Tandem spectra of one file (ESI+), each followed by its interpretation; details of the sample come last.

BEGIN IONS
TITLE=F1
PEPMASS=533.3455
87.0449 11 C4H7O2+
89.0615 63 C4H9O2+
124.0819 17
126.0235 24
133.0872 100 C6H13O3+
144.0797 19 C10H10N+
146.0943 10
155.1044 10
159.1177 9 C12H15+
177.1134 47 C8H17O4+
221.1402 14 C10H21O5+
337.2553 14 C24H33O+
462.2719 35 C22H40NO9+ loss of C4H9N
463.2727 11
END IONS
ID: Ion formula probably C26H49N2O9+. Another ion of the same compound would help confirm this. tR 4.0 min.

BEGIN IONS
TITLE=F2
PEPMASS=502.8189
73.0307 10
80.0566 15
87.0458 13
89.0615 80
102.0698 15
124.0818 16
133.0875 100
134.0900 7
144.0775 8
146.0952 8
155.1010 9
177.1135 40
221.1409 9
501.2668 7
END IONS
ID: Small ions: 89.0615 C4H9O2+, 87.0458 C4H7O2+. Possible markers: 89.0615 (polyethylene glycol unit). No formula scored well. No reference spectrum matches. tR 3.9 min.

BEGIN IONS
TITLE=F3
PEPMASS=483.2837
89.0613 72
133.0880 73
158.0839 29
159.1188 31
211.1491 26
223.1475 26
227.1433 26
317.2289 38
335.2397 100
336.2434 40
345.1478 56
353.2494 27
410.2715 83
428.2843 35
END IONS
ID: Small ions: 89.0613 C4H9O2+. Possible markers: 89.0613 (polyethylene glycol unit). No formula scored well. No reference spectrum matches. tR 3.9 min.

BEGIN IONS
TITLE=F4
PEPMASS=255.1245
95.0499 10 C6H7O+
95.0864 12 C7H11+
105.0352 84 C7H5O+ benzoyl
109.0991 7
121.0298 33 C7H5O2+
123.0800 14 C8H11O+
141.0920 10 C8H13O2+
149.0615 100 C9H9O2+
151.0732 13
151.1247 14
155.1092 13
169.0900 13
208.1346 7
222.1613 28
END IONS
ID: [M+H]+ of C13H18O5, probably 2-[2-(2-hydroxyethoxy)ethoxy]ethyl benzoate, O=C(OCCOCCOCCO)c1ccccc1. Likely class: Benzene and substituted derivatives. tR 3.9 min.
Structure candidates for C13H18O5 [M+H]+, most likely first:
  2-[2-(2-hydroxyethoxy)ethoxy]ethyl benzoate, O=C(OCCOCCOCCO)c1ccccc1 0.73
  something else 0.27

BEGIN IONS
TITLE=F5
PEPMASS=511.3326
89.0612 58
102.0703 16
124.0829 13
126.0230 57
133.0876 100
135.0819 14 C9H11O+
138.0562 43 C7H8NO2+
144.0769 19
177.1142 50
204.0875 14
331.2081 13 C24H27O+
335.2408 15 C24H31O+
349.2173 16 C24H29O2+
353.2513 14 C24H33O2+
END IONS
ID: Ion formula probably C34H43N2O2+. Another ion of the same compound would help confirm this. tR 3.9 min.

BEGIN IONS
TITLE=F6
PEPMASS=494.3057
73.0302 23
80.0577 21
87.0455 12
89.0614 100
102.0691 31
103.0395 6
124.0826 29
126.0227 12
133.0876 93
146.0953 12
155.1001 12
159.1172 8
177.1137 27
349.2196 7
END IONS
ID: Small ions: 89.0614 C4H9O2+, 87.0455 C4H7O2+, 73.0302 C3H5O2+. Possible markers: 89.0614 (polyethylene glycol unit). No formula scored well. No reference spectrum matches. tR 3.9 min.

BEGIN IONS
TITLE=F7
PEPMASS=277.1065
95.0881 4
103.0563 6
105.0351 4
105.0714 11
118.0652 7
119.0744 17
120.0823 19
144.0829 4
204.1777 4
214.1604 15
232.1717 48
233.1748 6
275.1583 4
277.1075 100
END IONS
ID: No formula scored well. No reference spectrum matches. tR 3.9 min.

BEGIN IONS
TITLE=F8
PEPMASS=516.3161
89.0616 65 C4H9O2+
102.0696 18
126.0231 63
133.0876 58 C6H13O3+
159.1188 29 C12H15+
161.1339 18 C12H17+
199.1496 23 C15H19+
208.0658 24
227.1446 26 C16H19O+
319.2427 24 C24H31+
337.2558 76 C24H33O+
415.3239 30
462.2711 100 C22H40NO9+ loss of C4H6
463.2734 37
END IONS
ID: Ion formula probably C26H46NO9+. This scan alone may not settle the call. tR 4.0 min.

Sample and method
Organism or sample type: Homo sapiens
Mass spectrometer: maXis
Preparation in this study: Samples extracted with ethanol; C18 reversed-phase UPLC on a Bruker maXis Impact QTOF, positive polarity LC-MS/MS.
Material: feces
Clinical group: healthy late preterm infant
Method: C18 RP-UPLC maXis Impact positive mode
Tags: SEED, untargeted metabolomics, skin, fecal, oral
